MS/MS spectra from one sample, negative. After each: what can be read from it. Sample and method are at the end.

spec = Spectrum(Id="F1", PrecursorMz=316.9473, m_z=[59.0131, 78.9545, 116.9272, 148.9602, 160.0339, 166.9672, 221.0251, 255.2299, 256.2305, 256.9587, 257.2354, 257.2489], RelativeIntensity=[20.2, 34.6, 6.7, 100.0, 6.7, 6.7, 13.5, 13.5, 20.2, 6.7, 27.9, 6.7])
Small ions: 59.0131 C2H3O2-. Formula candidates: C10H6ClN2O4S2- 0.12.

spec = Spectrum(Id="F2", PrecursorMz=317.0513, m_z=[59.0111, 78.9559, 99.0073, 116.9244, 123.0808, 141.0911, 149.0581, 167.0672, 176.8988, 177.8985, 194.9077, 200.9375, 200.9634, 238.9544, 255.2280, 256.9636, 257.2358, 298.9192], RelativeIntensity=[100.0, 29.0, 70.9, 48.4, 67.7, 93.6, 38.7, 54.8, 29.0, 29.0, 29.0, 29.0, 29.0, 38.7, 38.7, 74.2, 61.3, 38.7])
Tentative composition C12H13O10-. Much of the strong signal is not assigned to this ion.

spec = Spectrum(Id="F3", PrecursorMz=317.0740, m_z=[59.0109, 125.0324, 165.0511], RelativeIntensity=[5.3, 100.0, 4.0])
Formula candidates: C10H13N4O8- 0.23.

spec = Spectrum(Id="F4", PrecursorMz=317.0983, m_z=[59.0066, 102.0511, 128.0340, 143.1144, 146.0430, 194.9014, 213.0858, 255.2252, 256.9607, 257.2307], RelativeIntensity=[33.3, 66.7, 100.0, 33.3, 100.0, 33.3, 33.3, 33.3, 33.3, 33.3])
Likely formula C12H18N2O8 ([M-H]-, ion C12H17N2O8-).

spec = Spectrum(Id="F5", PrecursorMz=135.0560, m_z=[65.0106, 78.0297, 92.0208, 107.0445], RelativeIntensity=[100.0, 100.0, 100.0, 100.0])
Tentative composition C7H7N2O-. Much of the strong signal is not assigned to this ion.

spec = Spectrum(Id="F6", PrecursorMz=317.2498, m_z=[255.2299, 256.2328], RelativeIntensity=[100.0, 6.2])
Tentative composition C21H33O2-. Much of the strong signal is not assigned to this ion.

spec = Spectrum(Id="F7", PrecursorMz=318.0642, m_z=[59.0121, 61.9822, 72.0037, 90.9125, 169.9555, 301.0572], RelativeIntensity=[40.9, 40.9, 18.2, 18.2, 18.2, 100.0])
Small ions: 59.0121 C2H3O2-. Formula candidates: C12H16NO7S- 0.13.

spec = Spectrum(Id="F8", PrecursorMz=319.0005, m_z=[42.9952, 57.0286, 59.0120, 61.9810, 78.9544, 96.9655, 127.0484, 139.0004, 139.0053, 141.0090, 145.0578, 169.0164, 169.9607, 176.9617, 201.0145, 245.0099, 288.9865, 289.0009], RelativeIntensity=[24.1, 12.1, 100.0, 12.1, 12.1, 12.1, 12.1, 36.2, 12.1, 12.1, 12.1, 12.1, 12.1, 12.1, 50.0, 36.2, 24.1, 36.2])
Losses from the precursor: CH2O to 288.9865. Small ions: 59.0120 C2H3O2-.
